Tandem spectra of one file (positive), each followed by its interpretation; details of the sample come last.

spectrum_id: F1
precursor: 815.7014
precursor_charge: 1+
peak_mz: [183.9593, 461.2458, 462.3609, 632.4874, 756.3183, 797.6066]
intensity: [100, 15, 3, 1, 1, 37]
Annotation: Tentative composition C47H96N2O6P+. Some main peaks are unassigned, so the spectrum may be mixed. It comes off at 468 s.

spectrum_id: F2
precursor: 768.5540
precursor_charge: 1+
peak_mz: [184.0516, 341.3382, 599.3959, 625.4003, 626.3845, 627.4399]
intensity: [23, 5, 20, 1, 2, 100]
assignment: [null, "C22H45O2+", null, null, null, "C35H64O7P+ (loss of C8H15NO)"]
Annotation: Tentative composition C43H79NO8P+. A better scan would help confirm this. (p = 0.73). It comes off at 738 s.

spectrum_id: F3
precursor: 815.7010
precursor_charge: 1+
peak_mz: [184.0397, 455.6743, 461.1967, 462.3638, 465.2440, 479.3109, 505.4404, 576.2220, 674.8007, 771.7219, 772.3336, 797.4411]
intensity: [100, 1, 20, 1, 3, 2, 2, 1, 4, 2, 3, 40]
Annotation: Tentative composition C47H96N2O6P+. A better scan would help confirm this. It comes off at 532 s.

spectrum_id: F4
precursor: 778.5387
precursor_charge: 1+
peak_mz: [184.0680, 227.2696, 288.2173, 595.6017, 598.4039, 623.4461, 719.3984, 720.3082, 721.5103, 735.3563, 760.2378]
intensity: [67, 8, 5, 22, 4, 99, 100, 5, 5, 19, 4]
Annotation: Tentative composition C44H77NO8P+. Some main peaks are unassigned, so the spectrum may be mixed. It comes off at 600 s.

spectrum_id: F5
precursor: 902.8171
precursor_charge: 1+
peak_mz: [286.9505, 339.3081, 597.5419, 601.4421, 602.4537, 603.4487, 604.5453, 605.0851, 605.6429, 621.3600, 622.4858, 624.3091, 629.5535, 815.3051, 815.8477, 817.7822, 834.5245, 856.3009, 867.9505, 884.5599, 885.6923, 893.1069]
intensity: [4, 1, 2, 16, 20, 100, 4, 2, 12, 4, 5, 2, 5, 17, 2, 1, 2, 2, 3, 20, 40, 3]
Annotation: Tentative composition C57H108NO6+. Some main peaks are unassigned, so the spectrum may be mixed. It comes off at 415 s.

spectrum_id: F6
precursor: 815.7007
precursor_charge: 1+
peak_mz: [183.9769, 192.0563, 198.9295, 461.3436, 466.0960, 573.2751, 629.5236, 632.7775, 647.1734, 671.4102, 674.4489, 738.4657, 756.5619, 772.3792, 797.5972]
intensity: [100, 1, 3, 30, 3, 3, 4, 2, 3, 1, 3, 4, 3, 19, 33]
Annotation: Tentative composition C47H96N2O6P+. A better scan would help confirm this. It comes off at 601 s.

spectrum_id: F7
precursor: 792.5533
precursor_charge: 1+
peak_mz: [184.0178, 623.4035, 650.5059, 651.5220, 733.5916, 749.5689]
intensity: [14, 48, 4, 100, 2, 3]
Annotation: A weak lead: PE O-38:4;O, C43H80NO8P, [M+Na]+. (p = 0.55). It comes off at 589 s.

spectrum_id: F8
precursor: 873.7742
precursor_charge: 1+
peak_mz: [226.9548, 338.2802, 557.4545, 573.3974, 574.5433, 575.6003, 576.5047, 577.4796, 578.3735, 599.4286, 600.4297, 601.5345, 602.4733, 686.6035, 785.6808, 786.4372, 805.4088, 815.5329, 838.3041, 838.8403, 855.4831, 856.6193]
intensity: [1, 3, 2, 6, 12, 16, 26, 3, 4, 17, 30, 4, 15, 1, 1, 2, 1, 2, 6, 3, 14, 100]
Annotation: Tentative composition C55H102NO6+. The selected precursor is its M+1 isotope peak. It comes off at 420 s.

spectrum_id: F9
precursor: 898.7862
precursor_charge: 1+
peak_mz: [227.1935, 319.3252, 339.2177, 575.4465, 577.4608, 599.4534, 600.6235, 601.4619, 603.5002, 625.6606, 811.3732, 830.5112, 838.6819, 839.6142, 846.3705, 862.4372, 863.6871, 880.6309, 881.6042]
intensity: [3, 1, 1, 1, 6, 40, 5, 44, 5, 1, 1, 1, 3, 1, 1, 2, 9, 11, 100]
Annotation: Tentative composition C57H104NO6+. A better scan would help confirm this. Some main peaks are unassigned, so the spectrum may be mixed. It comes off at 423 s.

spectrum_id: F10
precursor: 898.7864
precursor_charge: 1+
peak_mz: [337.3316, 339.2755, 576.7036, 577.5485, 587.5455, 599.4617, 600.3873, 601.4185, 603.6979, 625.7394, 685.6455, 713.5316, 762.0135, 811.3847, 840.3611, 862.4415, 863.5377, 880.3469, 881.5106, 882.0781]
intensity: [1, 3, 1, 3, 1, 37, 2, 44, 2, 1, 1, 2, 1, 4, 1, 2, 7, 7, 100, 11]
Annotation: Tentative composition C57H104NO6+. A better scan would help confirm this. Some main peaks are unassigned, so the spectrum may be mixed. It comes off at 409 s.

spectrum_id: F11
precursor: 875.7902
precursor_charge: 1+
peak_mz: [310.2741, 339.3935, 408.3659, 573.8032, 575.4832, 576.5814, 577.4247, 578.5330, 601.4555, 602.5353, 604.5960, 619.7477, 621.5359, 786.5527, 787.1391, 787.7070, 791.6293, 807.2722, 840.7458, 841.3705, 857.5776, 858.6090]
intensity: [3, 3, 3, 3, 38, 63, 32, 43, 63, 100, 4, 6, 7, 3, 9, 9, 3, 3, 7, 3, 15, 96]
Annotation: Tentative composition C55H104NO6+. The selected precursor is its M+1 isotope peak. It comes off at 479 s.

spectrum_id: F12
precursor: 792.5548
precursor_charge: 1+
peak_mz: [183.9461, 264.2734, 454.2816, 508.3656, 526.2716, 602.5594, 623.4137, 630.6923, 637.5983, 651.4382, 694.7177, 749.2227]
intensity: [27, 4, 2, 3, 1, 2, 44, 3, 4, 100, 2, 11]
assignment: [null, null, null, null, null, null, null, null, null, "C37H64O7P+ (loss of C8H15NO)", null, null]
Annotation: Tentative composition C45H79NO8P+. A better scan would help confirm this. (p = 0.73). It comes off at 659 s.

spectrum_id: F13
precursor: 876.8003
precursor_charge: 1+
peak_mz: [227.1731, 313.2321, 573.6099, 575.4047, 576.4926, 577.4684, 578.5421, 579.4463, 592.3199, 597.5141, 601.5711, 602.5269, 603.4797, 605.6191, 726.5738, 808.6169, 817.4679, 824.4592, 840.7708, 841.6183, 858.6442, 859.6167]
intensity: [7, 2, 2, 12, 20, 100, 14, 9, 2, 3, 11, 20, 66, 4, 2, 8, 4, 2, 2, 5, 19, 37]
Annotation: Tentative composition C55H106NO6+. Some main peaks are unassigned, so the spectrum may be mixed. It comes off at 422 s.

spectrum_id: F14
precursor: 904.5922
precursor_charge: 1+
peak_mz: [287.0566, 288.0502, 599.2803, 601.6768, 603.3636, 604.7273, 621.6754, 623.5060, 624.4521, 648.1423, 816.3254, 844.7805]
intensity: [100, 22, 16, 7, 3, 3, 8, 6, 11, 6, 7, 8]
assignment: ["C15H11O6+", null, "C26H48O13P+", null, null, null, null, null, null, null, null, null]
Annotation: Tentative composition C47H87NO13P+. (p = 0.44). It comes off at 628 s.

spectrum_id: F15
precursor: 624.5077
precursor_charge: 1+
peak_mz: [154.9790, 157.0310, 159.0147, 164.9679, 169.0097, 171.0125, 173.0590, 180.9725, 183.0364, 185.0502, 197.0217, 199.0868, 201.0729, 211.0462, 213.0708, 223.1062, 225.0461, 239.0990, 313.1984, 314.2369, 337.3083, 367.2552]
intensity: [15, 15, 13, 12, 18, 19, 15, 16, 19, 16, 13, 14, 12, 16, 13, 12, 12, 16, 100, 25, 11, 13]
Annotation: Tentative composition C41H67O4+. The selected precursor is its M+1 isotope peak. It comes off at 709 s.

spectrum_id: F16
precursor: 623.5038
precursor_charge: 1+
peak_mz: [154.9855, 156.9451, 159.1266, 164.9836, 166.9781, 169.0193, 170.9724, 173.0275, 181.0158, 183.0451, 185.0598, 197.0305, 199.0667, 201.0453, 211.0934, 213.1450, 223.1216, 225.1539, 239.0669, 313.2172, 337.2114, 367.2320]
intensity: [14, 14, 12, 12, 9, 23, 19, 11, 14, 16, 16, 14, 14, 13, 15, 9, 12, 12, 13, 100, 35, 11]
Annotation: Tentative composition C41H67O4+. A better scan would help confirm this. Some main peaks are unassigned, so the spectrum may be mixed. It comes off at 557 s.

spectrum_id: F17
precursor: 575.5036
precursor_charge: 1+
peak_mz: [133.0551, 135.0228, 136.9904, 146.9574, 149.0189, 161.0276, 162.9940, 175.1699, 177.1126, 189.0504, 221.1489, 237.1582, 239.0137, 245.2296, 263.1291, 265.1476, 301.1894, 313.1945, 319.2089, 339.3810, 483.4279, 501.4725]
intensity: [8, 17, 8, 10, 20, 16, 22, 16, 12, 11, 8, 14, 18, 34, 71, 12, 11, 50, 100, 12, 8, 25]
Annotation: Tentative composition C37H67O4+. Some main peaks are unassigned, so the spectrum may be mixed. It comes off at 817 s.

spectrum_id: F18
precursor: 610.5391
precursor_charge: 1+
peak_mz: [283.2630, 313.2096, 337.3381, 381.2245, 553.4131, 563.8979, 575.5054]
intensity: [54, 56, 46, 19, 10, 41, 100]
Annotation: Tentative composition C37H72NO5+. Some main peaks are unassigned, so the spectrum may be mixed. It comes off at 795 s.

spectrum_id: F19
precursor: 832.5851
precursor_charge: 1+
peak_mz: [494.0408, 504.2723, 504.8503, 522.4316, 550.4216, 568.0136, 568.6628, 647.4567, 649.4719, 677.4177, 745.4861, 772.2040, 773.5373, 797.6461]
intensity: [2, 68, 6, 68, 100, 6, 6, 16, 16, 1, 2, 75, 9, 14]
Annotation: A weak lead: PC 38:4, C46H84NO8P, [M+Na]+. This ion alone may not settle the call. (p = 0.66). It comes off at 786 s.

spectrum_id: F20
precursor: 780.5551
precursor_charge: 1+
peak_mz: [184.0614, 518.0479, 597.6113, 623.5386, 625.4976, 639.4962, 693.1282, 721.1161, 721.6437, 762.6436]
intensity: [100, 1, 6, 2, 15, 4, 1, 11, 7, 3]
assignment: ["C8H10NO4+", null, null, null, null, null, null, null, null, null]
Annotation: A weak lead: PC 36:5, C44H79NO8P, [M]+. (p = 0.52). It comes off at 553 s.

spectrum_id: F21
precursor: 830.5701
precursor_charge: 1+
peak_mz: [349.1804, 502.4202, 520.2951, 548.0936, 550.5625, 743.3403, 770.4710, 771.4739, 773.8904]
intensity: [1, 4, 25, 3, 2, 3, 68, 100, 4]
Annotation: Tentative composition C48H81NO8P+. Some main peaks are unassigned, so the spectrum may be mixed. It comes off at 701 s.

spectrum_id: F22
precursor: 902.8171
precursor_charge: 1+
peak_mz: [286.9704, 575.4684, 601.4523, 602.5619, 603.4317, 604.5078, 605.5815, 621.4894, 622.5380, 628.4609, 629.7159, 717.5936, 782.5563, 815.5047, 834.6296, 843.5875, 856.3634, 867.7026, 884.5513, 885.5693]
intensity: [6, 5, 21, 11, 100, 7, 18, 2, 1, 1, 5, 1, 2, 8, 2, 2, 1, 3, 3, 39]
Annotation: Tentative composition C57H108NO6+. Some main peaks are unassigned, so the spectrum may be mixed. It comes off at 481 s.

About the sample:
Organism or sample type: Mus musculus
Acquired on: LTQ-FT Thermo Scientific
Sample metadata: method: phospholipid positive mode LC-MS, FT-ICR; material: hepatocyte lipid droplets; genotype: wild type; treatment: fasted, normal chow diet
Data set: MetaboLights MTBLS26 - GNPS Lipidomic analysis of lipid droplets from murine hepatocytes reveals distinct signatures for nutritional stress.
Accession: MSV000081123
